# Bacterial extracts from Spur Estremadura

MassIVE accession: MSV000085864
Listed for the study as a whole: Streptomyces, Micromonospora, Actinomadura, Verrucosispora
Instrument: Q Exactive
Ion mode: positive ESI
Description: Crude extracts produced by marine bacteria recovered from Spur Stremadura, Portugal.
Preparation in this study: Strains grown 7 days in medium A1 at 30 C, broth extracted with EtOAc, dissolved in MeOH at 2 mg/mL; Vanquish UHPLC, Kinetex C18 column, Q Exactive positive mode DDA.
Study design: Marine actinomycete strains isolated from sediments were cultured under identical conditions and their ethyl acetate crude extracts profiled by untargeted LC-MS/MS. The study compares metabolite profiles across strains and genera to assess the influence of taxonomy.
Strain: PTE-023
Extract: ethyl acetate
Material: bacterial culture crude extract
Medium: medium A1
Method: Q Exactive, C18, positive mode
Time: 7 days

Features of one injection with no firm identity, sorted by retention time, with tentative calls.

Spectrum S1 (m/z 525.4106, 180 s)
84.0813 : 11% [C5H10N+]; 98.0968 : 5% [C6H12N+]; 102.0917 : 5% [C5H12NO+]; 124.1122 : 5% [C8H14N+]; 142.1226 : 46% [C8H16NO+]; 160.1331 : 10% [C8H18NO2+]
200.1643 : 4% [C11H22NO2+]; 218.1749 : 88% [C11H24NO3+]; 276.2166 : 100% [C14H30NO4+]; 334.2584 : 53% [C17H36NO5+]; 525.4105 : 59% [precursor]
-> C26H57N2O8+; most likely C26H56N2O8 as [M+H]+. No structure assigned. Class: Organooxygen compounds. Confidence 0.80.
Chance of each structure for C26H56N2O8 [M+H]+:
  CC(O)COC(C)CN(CCN(CC(C)OCC(C)O)CC(C)OCC(C)O)CC(C)OCC(C)O (48%)
  CC(CO)OCC(C)N(CCN(CC(C)OC(C)CO)C(C)COC(C)CO)CC(C)OC(C)CO (4%)
  something else (48%)

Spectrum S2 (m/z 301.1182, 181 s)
185.0708 : 5% [C11H9N2O+]; 211.0863 : 13% [C13H11N2O+ (C3H6O3 lost)]; 239.0812 : 15% [C14H11N2O2+ (C2H6O2 lost)]; 247.0864 : 6% [C16H11N2O+ (3 H2O lost)]; 265.0968 : 4% [C16H13N2O2+ (2 H2O lost)]; 283.1075 : 100% [C16H15N2O3+ (H2O lost)]
301.1184 : 13% [precursor]
-> [M+H]+ of C16H16N2O4; best candidate, uncertain: 3,4,5-trihydroxy-1-(9H-pyrido[3,4-b]indol-1-yl)pentan-1-one, O=C(CC(O)C(O)CO)c1nccc2c1[nH]c1ccccc12. Class: Harmala alkaloids. Confidence 0.64.
Chance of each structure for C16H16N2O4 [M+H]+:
  3,4,5-trihydroxy-1-(9H-pyrido[3,4-b]indol-1-yl)pentan-1-one, O=C(CC(O)C(O)CO)c1nccc2c1[nH]c1ccccc12 (64%)
  3,4,5-trihydroxy-2-(9H-pyrido[3,4-b]indol-1-yl)pentanal, O=CC(c1nccc2c1[nH]c1ccccc12)C(O)C(O)CO (3%)
  something else (33%)

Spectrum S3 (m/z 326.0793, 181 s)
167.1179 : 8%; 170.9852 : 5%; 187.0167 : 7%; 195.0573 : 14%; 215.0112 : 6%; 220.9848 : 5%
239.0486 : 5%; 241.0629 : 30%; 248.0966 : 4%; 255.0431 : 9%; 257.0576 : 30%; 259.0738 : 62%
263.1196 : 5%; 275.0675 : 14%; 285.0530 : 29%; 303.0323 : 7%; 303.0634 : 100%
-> Likely iron adduct ion: FeC12H20N3O4+. Confidence 0.77.

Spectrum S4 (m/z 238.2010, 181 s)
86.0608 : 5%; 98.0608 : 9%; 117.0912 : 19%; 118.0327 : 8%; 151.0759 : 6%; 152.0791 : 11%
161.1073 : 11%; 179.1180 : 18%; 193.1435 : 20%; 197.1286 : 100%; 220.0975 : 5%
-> Ion formula probably C11H28NO4+. This scan alone may not settle the call. Some main peaks are unassigned, so the spectrum may be mixed.

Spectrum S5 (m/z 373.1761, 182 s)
122.0714 : 7%; 123.0792 : 28%; 241.1332 : 100% [C15H17N2O+]; 293.1604 : 10%; 373.1758 : 8% [precursor]
-> Ion formula probably C20H25N2O5+. Confidence 0.51.

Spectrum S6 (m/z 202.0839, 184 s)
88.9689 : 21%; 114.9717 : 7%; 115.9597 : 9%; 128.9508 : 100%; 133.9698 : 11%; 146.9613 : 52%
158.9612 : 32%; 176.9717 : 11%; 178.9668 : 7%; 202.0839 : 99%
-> Likely inorganic or metal-containing ion. Confidence 0.80.

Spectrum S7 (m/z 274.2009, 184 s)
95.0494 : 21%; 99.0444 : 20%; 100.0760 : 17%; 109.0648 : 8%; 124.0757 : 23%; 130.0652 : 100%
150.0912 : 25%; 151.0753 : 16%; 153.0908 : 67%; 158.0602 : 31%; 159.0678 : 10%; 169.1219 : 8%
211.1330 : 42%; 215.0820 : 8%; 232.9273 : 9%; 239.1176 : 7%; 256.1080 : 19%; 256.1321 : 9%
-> By mass alone: 100.0760 C5H10NO+, 99.0444 C5H7O2+. Formula candidates: C14H28NO4+ 0.32. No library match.

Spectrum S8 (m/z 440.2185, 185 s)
86.0607 : 8% [C4H8NO+]; 120.0810 : 15% [C8H10N+]; 121.0650 : 100% [C8H9O+]; 138.0914 : 26% [C8H12NO+]; 180.1018 : 93% [C10H14NO2+]; 187.1230 : 5% [C12H15N2+]
215.1181 : 5% [C13H15N2O+]; 261.1233 : 46% [C14H17N2O3+]
-> C24H30N3O5+; most likely C24H29N3O5 as [M+H]+. No structure assigned. Confidence 0.75.

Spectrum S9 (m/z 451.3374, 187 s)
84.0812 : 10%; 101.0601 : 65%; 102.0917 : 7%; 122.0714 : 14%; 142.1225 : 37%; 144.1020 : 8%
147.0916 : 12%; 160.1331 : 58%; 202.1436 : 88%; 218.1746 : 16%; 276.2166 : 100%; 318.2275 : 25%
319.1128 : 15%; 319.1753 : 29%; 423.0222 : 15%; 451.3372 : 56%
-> By mass alone: 147.0916 C9H11N2+, 102.0917 C5H12NO+, 101.0601 C5H9O2+, 84.0812 C5H10N+. Formula candidates: C22H47N2O7+ 0.17. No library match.

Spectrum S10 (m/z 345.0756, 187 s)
98.9843 : 8%; 123.0794 : 4%; 208.8817 : 7%; 226.8937 : 7%; 280.8682 : 11%; 299.0696 : 14% [C20H11O3+ (CH2O2 lost)]
303.9207 : 5%; 304.8079 : 8%; 304.8367 : 7%; 317.0805 : 100% [C20H13O4+ (CO lost)]; 327.1331 : 5%; 335.0912 : 65%
345.0742 : 35% [precursor]
-> Ion formula probably C21H13O5+. This scan alone may not settle the call. Confidence 0.60.

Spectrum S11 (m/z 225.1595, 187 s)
121.0649 : 78% [C8H9O+]; 138.0912 : 22% [C8H12NO+ (C4H9NO lost)]; 147.0915 : 7% [C9H11N2+ (C3H10O2 lost)]; 165.1021 : 19% [C9H13N2O+ (C3H8O lost)]; 180.1017 : 62% [C10H14NO2+ (C2H7N lost)]; 206.0838 : 5%
207.0916 : 100%
-> Composition C12H21N2O2+; not identified further. Class: Phenols. Confidence 1.00.
Chance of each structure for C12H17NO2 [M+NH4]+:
  C4 0 N-Acyl Tyramine, CCCC(=O)NCCc1ccc(O)cc1 (19%)
  something else (81%)

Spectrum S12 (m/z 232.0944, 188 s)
86.0606 : 5% [C4H8NO+]; 87.0446 : 100% [C4H7O2+]; 145.0464 : 7%; 159.0439 : 6% [C10H7O2+ (CH8NNaO lost)]; 168.0492 : 31%; 172.0967 : 57% [C8H14NO3+ (C3HNa lost)]
177.0546 : 12% [C10H9O3+ (CH6NNa lost)]; 214.1589 : 8%; 232.0939 : 40% [precursor]
-> Ion formula probably C11H15NNaO3+. Another ion of the same compound would help confirm this. Confidence 0.90.

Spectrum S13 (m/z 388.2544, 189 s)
87.0445 : 5% [C4H7O2+]; 89.0602 : 100% [C4H9O2+ from *CCOCCO]; 121.0653 : 5% [C8H9O+]; 133.0859 : 71% [C6H13O3+ from *CCOCCOCCO]; 177.1120 : 20% [C8H17O4+ from *CCOCCOCCOCCO]; 316.0374 : 5%
319.0966 : 23%; 337.1060 : 12%; 347.0904 : 10%; 365.0979 : 4%; 371.2274 : 37% [C16H35O9+ (NH3 lost)]
-> [M+NH4]+ of C16H34O9, probably Octaethylene glycol, OCCOCCOCCOCCOCCOCCOCCOCCO. Class: Organooxygen compounds. Confidence 0.89.
Chance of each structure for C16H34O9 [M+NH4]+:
  Octaethylene glycol, OCCOCCOCCOCCOCCOCCOCCOCCO (89%)
  something else (11%)

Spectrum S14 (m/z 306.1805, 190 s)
86.0607 : 2% [C4H8NO+]; 120.0813 : 6% [C8H10N+]; 130.0653 : 9% [C9H8N+]; 131.0685 : 10%; 136.0759 : 2% [C8H10NO+]; 159.0915 : 27% [C10H11N2+]
201.1021 : 43% [C12H13N2O+]; 207.1377 : 2% [C13H19O2+ (CH6N3NaO lost)]; 215.1167 : 3% [C11H16N2NaO+ (C3H9NO2 lost)]; 253.8786 : 2%; 254.8819 : 2%; 260.0418 : 4%
261.1230 : 27%; 264.9969 : 2%; 265.1170 : 10%; 265.1512 : 4% [C12H22N2NaO3+ (C2H3N lost)]; 289.1384 : 7%; 306.1799 : 100% [precursor]
-> Ion formula probably C14H25N3NaO3+. Another ion of the same compound would help confirm this. Confidence 0.63.

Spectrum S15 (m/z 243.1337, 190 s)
84.0451 : 11% [C4H6NO+]; 84.0813 : 17% [C5H10N+]; 86.0969 : 21% [C5H12N+]; 100.0396 : 10% [C4H6NO2+]; 102.0553 : 64% [C4H8NO2+]; 114.0916 : 22% [C6H12NO+]
120.0808 : 11% [C8H10N+]; 123.0916 : 9% [C7H11N2+]; 139.0391 : 9% [C7H7O3+]; 141.1020 : 11% [C7H13N2O+]; 165.1019 : 8% [C9H13N2O+ (C2H6O3 lost)]; 173.1284 : 18% [C8H17N2O2+ (C3H2O2 lost)]
197.1143 : 8%; 197.1640 : 11%; 201.1231 : 100% [C9H17N2O3+ (C2H2O lost)]; 202.0835 : 39%; 225.1053 : 8%; 225.1595 : 36%
-> Ion formula probably C11H19N2O4+. Class: Carboxylic acids and derivatives. Confidence 0.89.

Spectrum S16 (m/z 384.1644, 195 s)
87.0445 : 27% [C4H7O2+]; 88.0762 : 100% [C4H10NO+]; 280.0962 : 5% [C17H14NO3+]; 384.1646 : 30% [precursor]
-> Ion formula probably C18H26NO8+. Class: Benzene and substituted derivatives. Confidence 0.79.

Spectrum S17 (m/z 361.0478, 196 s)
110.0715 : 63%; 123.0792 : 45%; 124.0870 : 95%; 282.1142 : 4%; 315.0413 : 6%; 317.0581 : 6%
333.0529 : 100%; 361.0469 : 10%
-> Neutral losses: CO to 333.0529. By mass alone: 124.0870 C6H10N3+. Formula: undetermined. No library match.

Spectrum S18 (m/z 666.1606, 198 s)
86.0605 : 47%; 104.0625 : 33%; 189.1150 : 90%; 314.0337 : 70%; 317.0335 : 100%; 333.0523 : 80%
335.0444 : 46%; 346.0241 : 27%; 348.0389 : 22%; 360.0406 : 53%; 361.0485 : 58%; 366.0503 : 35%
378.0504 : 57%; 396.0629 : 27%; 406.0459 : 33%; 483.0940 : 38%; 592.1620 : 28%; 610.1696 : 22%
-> Neutral losses: C2H2O3 to 592.1620. By mass alone: 86.0605 C4H8NO+. Formula: undetermined. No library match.

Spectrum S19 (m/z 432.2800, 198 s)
87.0446 : 5% [C4H7O2+]; 89.0602 : 100% [C4H9O2+ from *CCOCCO]; 133.0859 : 69% [C6H13O3+ from *CCOCCOCCO]; 147.0916 : 5%; 177.1120 : 23% [C8H17O4+ from *CCOCCOCCOCCO]; 415.2532 : 24% [C18H39O10+ (NH3 lost)]
-> [M+NH4]+ of C18H38O10, probably Nonaethylene glycol, OCCOCCOCCOCCOCCOCCOCCOCCOCCO. Class: Organooxygen compounds. Confidence 0.88.
Chance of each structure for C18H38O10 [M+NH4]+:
  Nonaethylene glycol, OCCOCCOCCOCCOCCOCCOCCOCCOCCO (88%)
  something else (12%)

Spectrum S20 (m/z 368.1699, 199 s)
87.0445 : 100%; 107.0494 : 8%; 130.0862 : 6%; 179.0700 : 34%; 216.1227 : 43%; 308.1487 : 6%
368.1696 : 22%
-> Formula candidates: C18H26NO7+ 0.86. Under C18H26NO7+: fragments: 308.1487 C16H22NO5+, 216.1227 C10H18NO4+, 179.0700 C10H11O3+, 107.0494 C7H7O+, 87.0445 C4H7O2+. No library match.

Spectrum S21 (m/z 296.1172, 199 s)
96.0811 : 12% [C6H10N+]; 135.0664 : 8% [C6H7N4+]; 165.0228 : 19% [C6H5N4S+]; 179.0384 : 9% [C7H7N4S+]; 194.0492 : 41% [C7H8N5S+]; 212.0598 : 46% [C7H10N5OS+ (C5H8O lost)]
214.0846 : 8%; 216.0877 : 8% [C10H10N5O+ (C2H8OS lost)]; 231.0701 : 11% [C11H11N4S+ (CH7NO2 lost)]; 231.1109 : 17% [C11H13N5O+•]; 232.1188 : 12% [C11H14N5O+ (CH4OS lost)]; 246.0803 : 35% [C11H12N5S+ (CH6O2 lost)]
248.0960 : 8% [C11H14N5S+ (CH4O2 lost)]; 260.0960 : 23% [C12H14N5S+ (2 H2O lost)]; 263.0830 : 34% [C11H13N5OS+•]; 264.1127 : 6%; 278.1065 : 100% [C12H16N5OS+ (H2O lost)]; 296.1169 : 21% [precursor]
-> Ion formula probably C12H18N5O2S+. Confidence 0.81.

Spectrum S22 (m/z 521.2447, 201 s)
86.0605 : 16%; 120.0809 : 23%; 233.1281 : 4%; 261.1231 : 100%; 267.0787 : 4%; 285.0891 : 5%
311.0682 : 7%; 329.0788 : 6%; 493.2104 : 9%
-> Possibly a dimer of the ion at 261.1231. By mass alone: 120.0809 C8H10N+, 86.0605 C4H8NO+. Formula: undetermined. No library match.

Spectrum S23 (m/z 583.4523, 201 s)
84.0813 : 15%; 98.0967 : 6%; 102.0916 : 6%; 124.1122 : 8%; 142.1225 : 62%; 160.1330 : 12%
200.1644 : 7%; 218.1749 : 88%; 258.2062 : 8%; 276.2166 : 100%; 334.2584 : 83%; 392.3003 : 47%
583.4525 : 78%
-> By mass alone: 124.1122 C8H14N+, 102.0916 C5H12NO+, 98.0967 C6H12N+, 84.0813 C5H10N+. Formula: undetermined. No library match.

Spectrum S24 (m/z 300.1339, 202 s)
113.0712 : 6% [C5H9N2O+]; 130.0651 : 21% [C9H8N+]; 139.0864 : 21% [C7H11N2O+]; 146.0598 : 7% [C9H8NO+]; 155.0813 : 22% [C7H11N2O2+]; 157.0759 : 32% [C10H9N2+]
158.0598 : 7% [C10H8NO+]; 167.0813 : 18% [C8H11N2O2+]; 175.0864 : 34% [C10H11N2O+]; 179.0813 : 9% [C9H11N2O2+]; 185.0708 : 12% [C11H9N2O+]; 254.1285 : 26% [C15H16N3O+ (CH2O2 lost)]
282.1233 : 100% [C16H16N3O2+ (H2O lost)]; 300.1341 : 61% [precursor]
-> Tentatively O=C1C2CC3(O)c4ccccc4NC3N2C(=O)C2CCCN12 or a related isomer (C16H17N3O3, [M+H]+). Class: Indoles and derivatives. Confidence 0.52.
Chance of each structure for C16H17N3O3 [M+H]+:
  O=C1C2CC3(O)c4ccccc4NC3N2C(=O)C2CCCN12 (52%)
  something else (48%)

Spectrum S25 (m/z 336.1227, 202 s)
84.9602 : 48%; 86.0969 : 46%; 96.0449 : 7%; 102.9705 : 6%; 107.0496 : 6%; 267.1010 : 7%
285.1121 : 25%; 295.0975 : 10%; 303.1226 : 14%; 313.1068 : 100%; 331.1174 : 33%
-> By mass alone: 107.0496 C7H7O+, 96.0449 C5H6NO+, 86.0969 C5H12N+. Formula: undetermined. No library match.
